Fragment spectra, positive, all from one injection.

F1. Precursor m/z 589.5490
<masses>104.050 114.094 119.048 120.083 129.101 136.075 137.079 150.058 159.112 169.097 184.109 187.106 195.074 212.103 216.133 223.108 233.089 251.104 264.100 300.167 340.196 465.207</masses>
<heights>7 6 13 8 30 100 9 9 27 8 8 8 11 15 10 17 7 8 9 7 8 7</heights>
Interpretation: Low-mass fragments fit 104.050 C7H6N+. Tentative formulas, best first: C34H73N2O5+ 0.13. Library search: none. Retention 261 s.

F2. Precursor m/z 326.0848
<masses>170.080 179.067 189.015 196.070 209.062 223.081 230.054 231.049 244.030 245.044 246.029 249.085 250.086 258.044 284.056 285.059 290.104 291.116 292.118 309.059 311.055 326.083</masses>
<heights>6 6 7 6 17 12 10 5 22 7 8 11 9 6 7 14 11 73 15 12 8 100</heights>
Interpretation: Likely Midazolam, Cc1ncc2n1-c1ccc(Cl)cc1C(c1ccccc1F)=NC2 (C18H13ClFN3, [M+H]+). A better scan would help confirm this. (p = 0.72). Retention 301 s.
Fragment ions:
  326.083 precursor
  309.059 C18H11ClFN2+ (NH3 lost)
  285.059 C16H11ClFN2+ (C2H3N lost)
  244.030 C14H8ClFN+ (C4H6N2 lost)
Possible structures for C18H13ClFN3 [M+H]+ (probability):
  Midazolam, Cc1ncc2n1-c1ccc(Cl)cc1C(c1ccccc1F)=NC2 (0.72)
  other (0.28)

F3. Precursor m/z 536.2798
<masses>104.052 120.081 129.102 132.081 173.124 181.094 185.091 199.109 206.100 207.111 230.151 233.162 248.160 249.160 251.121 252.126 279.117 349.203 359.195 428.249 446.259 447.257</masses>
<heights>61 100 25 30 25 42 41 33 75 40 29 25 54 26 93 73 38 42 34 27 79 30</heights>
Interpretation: Low-mass fragments fit 132.081 C9H10N+, 120.081 C8H10N+. Possible markers: 120.081 (phenylalanine immonium). Formula: undetermined. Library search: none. Retention 280 s.

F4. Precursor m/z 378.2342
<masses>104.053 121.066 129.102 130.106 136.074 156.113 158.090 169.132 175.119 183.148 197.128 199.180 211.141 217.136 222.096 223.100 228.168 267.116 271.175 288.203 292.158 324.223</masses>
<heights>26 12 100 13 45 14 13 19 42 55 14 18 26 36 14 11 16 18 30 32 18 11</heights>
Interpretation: Formula: undetermined. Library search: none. Retention 250 s.

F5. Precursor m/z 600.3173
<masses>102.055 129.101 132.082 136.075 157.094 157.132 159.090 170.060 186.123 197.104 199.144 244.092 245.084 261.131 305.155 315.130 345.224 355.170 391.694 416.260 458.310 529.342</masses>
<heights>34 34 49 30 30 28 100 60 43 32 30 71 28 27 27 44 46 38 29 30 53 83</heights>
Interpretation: Low-mass fragments fit 132.082 C9H10N+, 102.055 C4H8NO2+. Formula: undetermined. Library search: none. Retention 278 s.

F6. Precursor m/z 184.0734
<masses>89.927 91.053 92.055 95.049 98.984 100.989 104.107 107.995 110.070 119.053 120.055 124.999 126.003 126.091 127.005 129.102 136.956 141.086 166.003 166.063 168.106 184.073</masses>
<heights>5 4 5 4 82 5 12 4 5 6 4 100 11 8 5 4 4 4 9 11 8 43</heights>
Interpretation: Ion formula C5H15NO4P+; adduct and structure open. A better scan would help confirm this. (p = 0.95). Retention 19 s.
Fragment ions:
  184.073 precursor
  166.063 C5H13NO3P+ (H2O lost)
  124.999 C2H6O4P+ (C3H9N lost)
  104.107 C5H14NO+ (HPO3 lost)
  98.984 H4O4P+ (C5H11N lost)

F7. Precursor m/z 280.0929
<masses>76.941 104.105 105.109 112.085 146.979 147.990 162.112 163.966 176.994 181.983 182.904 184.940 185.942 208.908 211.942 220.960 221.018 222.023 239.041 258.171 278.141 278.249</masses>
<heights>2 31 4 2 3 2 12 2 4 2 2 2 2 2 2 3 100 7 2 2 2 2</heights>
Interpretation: Tentatively Glycero-3-phosphocholine, C[N+](C)(C)CCOP(=O)([O-])OCC(O)CO (C8H20NO6P, [M+Na]+). Class: Glycerophospholipids. A better scan would help confirm this. (p = 0.54). Retention 16 s.
Fragment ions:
  221.018 C5H11NaO6P+ (C3H9N lost)
  162.112 C7H16NO3+
  104.105 C5H14NO+
Possible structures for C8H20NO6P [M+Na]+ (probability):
  Glycero-3-phosphocholine, C[N+](C)(C)CCOP(=O)([O-])OCC(O)CO (0.54)
  beta-glycerylphosphocholine, C[N+](C)(C)CCOP(=O)([O-])OC(CO)CO (0.10)
  other (0.36)

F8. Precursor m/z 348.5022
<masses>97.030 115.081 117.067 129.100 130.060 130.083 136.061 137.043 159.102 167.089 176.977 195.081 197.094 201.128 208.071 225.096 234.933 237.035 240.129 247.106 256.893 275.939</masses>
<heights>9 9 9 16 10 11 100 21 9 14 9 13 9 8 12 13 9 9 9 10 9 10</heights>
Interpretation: Low-mass fragments fit 97.030 C5H5O2+. Formula: undetermined. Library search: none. Retention 41 s.

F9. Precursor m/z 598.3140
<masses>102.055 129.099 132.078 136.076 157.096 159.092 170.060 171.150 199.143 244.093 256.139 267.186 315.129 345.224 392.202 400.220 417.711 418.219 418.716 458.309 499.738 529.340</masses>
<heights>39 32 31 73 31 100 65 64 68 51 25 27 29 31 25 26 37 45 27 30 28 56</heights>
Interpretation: Low-mass fragments fit 171.150 C9H19N2O+, 102.055 C4H8NO2+. Formula: undetermined. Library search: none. Retention 279 s.

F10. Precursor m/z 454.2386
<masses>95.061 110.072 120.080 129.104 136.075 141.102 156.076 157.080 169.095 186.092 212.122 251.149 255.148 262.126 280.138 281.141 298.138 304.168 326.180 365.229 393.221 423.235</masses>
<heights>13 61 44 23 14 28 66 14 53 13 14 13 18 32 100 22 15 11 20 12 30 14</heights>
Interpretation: Low-mass fragments fit 95.061 C5H7N2+. Formula: undetermined. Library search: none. Retention 229 s.

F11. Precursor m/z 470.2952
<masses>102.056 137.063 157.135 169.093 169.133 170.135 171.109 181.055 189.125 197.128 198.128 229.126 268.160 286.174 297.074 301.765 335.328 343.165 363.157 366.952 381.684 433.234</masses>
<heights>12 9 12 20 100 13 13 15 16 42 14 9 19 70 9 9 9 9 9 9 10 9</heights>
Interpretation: Ion formula probably C22H40N5O6+. (p = 0.52). Retention 160 s.
Fragment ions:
  286.174 C13H24N3O4+
  268.160 C8H22N5O5+
  198.128 C14H16N+
  197.128 C10H17N2O2+
  169.133 C9H17N2O+
  102.056 C4H8NO2+

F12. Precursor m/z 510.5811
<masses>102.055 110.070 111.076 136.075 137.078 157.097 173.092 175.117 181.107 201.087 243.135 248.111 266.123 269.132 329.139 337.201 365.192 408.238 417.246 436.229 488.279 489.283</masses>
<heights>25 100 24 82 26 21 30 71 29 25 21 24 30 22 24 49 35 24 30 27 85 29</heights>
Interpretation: Low-mass fragments fit 102.055 C4H8NO2+. Formula: undetermined. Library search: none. Retention 191 s.

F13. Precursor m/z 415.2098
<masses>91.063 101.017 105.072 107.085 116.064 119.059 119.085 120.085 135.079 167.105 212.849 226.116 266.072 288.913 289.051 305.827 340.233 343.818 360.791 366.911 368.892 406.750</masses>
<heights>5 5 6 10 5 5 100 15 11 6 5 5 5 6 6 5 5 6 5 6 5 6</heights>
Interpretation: C24H31O6+; most likely C24H30O6 as [M+H]+. No structure assigned. (p = 0.75). Retention 463 s.
Fragment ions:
  167.105 C10H15O2+
  135.079 C9H11O+
  119.085 C9H11+
  107.085 C8H11+

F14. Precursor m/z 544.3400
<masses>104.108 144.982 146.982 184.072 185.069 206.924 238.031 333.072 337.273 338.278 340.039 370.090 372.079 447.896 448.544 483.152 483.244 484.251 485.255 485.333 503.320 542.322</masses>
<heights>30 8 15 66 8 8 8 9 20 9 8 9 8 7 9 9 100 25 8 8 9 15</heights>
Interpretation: Ion formula C28H51NO7P+; adduct and structure open. A better scan would help confirm this. Retention 503 s.

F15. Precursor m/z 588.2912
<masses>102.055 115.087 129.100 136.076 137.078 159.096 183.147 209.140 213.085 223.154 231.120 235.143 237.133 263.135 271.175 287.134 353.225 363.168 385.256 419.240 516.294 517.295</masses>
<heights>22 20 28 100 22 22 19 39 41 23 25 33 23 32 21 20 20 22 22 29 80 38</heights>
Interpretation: Low-mass fragments fit 136.076 C8H10NO+, 115.087 C5H11N2O+, 102.055 C4H8NO2+. Possible markers: 136.076 (tyrosine immonium). Formula: undetermined. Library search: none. Retention 244 s.

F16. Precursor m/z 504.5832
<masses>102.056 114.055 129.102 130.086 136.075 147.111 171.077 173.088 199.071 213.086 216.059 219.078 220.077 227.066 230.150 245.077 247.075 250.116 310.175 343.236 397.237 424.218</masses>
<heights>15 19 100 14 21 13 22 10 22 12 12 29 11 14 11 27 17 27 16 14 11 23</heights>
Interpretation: Low-mass fragments fit 114.055 C5H8NO2+, 102.056 C4H8NO2+. Formula: undetermined. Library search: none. Retention 214 s.

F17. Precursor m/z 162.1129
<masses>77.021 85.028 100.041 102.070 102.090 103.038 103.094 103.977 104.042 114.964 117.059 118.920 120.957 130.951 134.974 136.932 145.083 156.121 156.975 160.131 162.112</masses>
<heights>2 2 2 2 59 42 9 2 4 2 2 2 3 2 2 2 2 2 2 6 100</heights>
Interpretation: C7H16NO3+; most likely C7H16NO3 as [M]+. No structure assigned. A better scan would help confirm this. (p = 0.74). Retention 17 s.
Fragment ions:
  162.112 precursor
  103.038 C4H7O3+ (C3H9N lost)
  102.090 C5H12NO+ (C2H4O2 lost)
  85.028 C4H5O2+ (C3H11NO lost)
Possible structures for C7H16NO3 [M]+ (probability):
  CC(=O)OC(O)C[N+](C)(C)C (in silico) (0.12)
  Carnitine, C[N+](C)(C)CC(O)CC(=O)O (0.10)
  (2-hydroxy-3-methoxy-3-oxopropyl)-trimethylazanium, COC(=O)C(O)C[N+](C)(C)C (0.06)
  other (0.72)

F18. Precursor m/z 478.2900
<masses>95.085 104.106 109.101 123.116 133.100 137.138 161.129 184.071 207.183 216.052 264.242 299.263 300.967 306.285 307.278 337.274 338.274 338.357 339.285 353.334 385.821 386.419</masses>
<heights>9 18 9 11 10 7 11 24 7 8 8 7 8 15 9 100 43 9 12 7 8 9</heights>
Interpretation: Ion formula probably C23H45NO7P+. (p = 0.80). Retention 494 s.
Fragment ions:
  337.274 C21H37O3+
  184.071 C5H15NO4P+
  133.100 C10H13+
  123.116 C9H15+
  109.101 C8H13+
  104.106 C5H14NO+
  95.085 C7H11+

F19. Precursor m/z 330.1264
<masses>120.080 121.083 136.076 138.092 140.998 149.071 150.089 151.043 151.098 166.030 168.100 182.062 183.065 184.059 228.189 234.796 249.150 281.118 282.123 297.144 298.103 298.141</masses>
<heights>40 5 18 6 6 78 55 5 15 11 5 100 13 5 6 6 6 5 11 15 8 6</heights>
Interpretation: Tentatively Ufiprazole, COc1ccc2nc(SCc3ncc(C)c(OC)c3C)[nH]c2c1 (C17H19N3O2S, [M+H]+). (p = 0.66). Retention 261 s.
Fragment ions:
  282.123 C16H16N3O2+ (CH4S lost)
  182.062 C9H12NOS+
  168.100 C9H14NO2+
  149.071 C8H9N2O+
  138.092 C8H12NO+
  136.076 C8H10NO+
  120.080 C8H10N+
Possible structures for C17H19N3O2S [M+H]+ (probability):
  Ufiprazole, COc1ccc2nc(SCc3ncc(C)c(OC)c3C)[nH]c2c1 (0.66)
  other (0.34)

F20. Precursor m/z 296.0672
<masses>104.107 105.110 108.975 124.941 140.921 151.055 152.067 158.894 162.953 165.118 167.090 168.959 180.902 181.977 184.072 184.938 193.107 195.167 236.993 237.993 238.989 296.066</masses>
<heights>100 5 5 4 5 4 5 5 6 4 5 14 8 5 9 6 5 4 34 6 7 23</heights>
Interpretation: Precursor loses C3H9N to 236.993. Formula: undetermined. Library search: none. Retention 15 s.

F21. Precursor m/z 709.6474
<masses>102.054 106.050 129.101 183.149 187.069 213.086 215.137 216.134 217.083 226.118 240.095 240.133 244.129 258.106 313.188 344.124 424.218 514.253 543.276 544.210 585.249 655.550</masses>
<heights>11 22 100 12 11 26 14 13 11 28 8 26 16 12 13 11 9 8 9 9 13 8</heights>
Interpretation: Low-mass fragments fit 106.050 C3H8NO3+, 102.054 C4H8NO2+. Formula: undetermined. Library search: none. Retention 221 s.

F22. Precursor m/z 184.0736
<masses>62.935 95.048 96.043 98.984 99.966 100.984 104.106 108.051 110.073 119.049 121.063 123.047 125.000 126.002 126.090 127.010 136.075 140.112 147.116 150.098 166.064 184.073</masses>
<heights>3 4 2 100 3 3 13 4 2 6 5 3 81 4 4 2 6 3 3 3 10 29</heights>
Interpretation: Likely Phosphocholine, C[N+](C)(C)CCOP(=O)([O-])O (C5H15NO4P, [M]+). (p = 0.90). Retention 17 s.
Fragment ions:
  184.073 precursor
  166.064 C5H13NO3P+ (H2O lost)
  125.000 C2H6O4P+ (C3H9N lost)
  104.106 C5H14NO+ choline
  98.984 H4O4P+ (C5H11N lost)
Possible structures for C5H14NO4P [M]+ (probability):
  Phosphocholine, C[N+](C)(C)CCOP(=O)([O-])O (0.90)
  other (0.10)

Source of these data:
Sample origin: Homo sapiens
Acquired on: maXis
Study design: Human gastrointestinal mucosal biopsies and stool were profiled by untargeted LC-MS metabolomics. Aqueous and organic extraction fractions were measured separately.
Material: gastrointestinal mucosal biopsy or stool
Method: aqueous extract, maXis
Title: Human dataset
MassIVE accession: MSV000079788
